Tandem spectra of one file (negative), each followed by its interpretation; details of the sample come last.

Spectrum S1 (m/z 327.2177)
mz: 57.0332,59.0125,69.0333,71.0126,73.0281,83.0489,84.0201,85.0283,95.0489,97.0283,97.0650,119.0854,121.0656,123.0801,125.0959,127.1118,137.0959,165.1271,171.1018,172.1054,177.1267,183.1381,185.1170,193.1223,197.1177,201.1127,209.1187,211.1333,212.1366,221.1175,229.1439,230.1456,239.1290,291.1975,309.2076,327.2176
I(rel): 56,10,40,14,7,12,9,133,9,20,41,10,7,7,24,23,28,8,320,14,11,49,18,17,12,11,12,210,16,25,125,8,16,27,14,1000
Best ion formula, uncertain: C18H31O5-. The call may need more than this one scan. Collision energy 27.5.

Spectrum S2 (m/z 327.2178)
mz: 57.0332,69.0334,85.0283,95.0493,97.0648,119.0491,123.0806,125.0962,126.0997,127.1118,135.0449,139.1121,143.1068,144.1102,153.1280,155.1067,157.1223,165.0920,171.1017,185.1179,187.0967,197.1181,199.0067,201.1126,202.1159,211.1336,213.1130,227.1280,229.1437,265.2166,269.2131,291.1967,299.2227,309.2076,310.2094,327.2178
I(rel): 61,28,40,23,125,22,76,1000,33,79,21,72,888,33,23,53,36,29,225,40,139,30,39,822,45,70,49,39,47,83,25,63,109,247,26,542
Mass differences fit H2O to 309.2076, CO to 299.2227. Collision energy 27.5.

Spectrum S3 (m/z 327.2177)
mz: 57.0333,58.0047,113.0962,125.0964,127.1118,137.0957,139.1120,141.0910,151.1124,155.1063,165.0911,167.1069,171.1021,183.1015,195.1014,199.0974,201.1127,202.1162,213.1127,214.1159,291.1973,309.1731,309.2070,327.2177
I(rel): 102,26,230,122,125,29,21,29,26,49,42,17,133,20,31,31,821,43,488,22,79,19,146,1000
ann: -,-,-,-,-,-,-,-,-,-,-,-,C9H15O3-,-,-,-,C10H17O4-,-,-,-,C18H27O3-,-,C18H29O4-,C18H31O5- (precursor)
Best ion formula, uncertain: C18H31O5-. The call may need more than this one scan. Collision energy 27.5.

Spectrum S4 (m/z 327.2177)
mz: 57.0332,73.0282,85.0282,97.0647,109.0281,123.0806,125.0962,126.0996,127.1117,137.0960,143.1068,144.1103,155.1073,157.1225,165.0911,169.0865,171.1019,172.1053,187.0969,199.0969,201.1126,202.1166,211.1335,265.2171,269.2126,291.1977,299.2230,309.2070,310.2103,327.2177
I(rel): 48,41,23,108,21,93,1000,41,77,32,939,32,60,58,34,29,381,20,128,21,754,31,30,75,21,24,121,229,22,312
Mass differences fit H2O to 309.2070, CO to 299.2230. Collision energy 27.5.

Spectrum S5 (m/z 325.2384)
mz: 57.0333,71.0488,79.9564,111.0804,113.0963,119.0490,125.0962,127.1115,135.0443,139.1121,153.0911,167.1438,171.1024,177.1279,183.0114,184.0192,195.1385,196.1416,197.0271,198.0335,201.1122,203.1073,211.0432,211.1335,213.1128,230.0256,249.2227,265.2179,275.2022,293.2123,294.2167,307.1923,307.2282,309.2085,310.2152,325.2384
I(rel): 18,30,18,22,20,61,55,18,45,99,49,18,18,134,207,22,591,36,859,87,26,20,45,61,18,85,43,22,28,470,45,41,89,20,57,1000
Mass differences fit H2O to 307.2282, CH4O to 293.2123. Collision energy 27.5.

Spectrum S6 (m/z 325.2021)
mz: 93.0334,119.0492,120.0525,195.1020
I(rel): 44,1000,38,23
Best ion formula, uncertain: C18H29O5-. Collision energy 27.5.

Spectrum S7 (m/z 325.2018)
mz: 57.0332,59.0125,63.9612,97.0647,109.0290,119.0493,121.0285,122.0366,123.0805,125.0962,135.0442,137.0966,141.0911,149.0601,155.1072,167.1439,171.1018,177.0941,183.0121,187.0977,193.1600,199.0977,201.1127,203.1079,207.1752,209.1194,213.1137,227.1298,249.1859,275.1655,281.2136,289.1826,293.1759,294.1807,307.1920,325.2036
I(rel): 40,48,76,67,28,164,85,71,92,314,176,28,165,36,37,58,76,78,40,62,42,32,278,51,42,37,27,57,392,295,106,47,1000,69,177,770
ann: -,-,-,-,-,-,-,-,-,-,-,-,-,-,-,C11H19O-,-,-,-,C9H15O4-,C13H21O-,-,C10H17O4-,-,C14H23O-,-,-,C12H19O4-,C16H25O2-,C17H23O3-,C17H29O3-,-,C17H25O4-,-,C18H27O4-,C18H29O5- (precursor)
C18H29O5-; most likely C18H30O5 as [M-H]-. No structure assigned. Collision energy 27.5.
Candidates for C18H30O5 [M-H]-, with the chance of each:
COC(=O)CCCCCCCCCCC1(O)OC(=O)C(C)=C1C: 12%
CCC=C(C)C=CCCCC1(OC)CC(C)C(CC(=O)O)OO1: 7%
none of these: 81%

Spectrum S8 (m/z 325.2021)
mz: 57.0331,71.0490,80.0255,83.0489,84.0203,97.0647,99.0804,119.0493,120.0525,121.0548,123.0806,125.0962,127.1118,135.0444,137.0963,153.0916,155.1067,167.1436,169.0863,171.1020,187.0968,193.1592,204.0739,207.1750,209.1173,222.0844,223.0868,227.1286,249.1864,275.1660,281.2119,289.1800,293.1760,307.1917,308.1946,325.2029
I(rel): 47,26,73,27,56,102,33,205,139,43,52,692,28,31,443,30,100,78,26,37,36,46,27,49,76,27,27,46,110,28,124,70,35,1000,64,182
Mass differences fit H2O to 307.1917, CO2 to 281.2119. By mass alone: 80.0255 C3H2N3-. Collision energy 27.5.

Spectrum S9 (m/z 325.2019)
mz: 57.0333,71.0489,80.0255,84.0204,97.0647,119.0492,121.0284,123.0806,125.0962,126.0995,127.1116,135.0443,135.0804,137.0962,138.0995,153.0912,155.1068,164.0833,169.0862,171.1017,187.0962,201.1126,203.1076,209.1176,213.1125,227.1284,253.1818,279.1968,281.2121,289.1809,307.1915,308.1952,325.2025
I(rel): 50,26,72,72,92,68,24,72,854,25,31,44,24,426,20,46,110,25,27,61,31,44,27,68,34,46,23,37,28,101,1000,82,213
Mass differences fit H2O to 307.1915, 2 H2O to 289.1809. By mass alone: 80.0255 C3H2N3-. Collision energy 27.5.

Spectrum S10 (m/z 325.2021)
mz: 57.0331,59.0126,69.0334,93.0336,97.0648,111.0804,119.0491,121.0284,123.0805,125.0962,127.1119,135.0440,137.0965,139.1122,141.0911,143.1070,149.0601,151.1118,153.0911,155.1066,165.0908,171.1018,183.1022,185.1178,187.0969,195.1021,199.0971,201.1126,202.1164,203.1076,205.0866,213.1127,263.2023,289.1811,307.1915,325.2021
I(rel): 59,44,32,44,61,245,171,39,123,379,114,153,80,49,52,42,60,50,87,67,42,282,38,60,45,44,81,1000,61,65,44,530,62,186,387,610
Mass differences fit H2O to 307.1915, 2 H2O to 289.1811. Collision energy 27.5.

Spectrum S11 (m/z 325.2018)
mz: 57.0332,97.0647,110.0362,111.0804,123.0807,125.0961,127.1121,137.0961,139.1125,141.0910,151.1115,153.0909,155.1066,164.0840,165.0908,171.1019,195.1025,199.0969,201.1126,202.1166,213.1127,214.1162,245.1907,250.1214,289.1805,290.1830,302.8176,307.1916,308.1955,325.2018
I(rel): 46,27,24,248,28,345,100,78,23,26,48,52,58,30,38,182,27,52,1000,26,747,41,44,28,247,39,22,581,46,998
Mass differences fit H2O to 307.1916, 2 H2O to 289.1805. Collision energy 27.5.

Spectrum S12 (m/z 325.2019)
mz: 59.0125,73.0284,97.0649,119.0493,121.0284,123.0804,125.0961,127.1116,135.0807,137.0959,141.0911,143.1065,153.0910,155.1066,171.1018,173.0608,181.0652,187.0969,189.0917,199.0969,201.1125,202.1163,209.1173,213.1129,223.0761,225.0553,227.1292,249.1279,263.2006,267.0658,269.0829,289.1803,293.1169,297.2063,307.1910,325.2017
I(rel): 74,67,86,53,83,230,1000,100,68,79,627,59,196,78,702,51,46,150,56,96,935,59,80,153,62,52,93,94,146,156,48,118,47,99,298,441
Mass differences fit H2O to 307.1910, 2 H2O to 289.1803. Collision energy 27.5.

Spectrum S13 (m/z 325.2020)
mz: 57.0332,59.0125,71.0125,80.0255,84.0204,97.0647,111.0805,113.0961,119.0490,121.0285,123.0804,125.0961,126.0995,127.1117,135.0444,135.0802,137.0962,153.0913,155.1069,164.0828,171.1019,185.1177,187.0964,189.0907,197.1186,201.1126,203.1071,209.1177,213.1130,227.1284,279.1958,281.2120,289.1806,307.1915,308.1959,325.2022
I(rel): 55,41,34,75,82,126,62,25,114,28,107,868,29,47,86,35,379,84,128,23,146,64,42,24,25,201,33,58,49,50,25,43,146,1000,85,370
Best ion formula, uncertain: C18H29O5-. The call may need more than this one scan. Collision energy 27.5.

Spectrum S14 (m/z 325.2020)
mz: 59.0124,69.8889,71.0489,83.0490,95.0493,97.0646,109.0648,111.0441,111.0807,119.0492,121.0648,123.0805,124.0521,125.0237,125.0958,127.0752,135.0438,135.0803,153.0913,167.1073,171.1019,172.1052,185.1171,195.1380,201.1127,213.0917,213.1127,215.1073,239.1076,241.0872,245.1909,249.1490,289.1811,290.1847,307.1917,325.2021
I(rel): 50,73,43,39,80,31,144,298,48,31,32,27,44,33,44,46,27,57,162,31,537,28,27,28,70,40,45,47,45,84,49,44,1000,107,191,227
C18H29O5-; most likely C18H30O5 as [M-H]-. No structure assigned. Collision energy 27.5.

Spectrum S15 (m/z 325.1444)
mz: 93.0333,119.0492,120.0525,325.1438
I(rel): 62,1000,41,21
C20H21O4-; most likely C20H22O4 as [M-H]-. No structure assigned. Collision energy 27.5.

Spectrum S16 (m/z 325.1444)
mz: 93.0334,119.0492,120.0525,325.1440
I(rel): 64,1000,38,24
C20H21O4-; most likely C20H22O4 as [M-H]-. No structure assigned. Collision energy 27.5.

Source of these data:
Study organism: Artocarpus heterophyllus
MS platform: Q Exactive
Project: Reference metabolome of Artocarpus heterophyllus, several tissues, redundant spectra removed
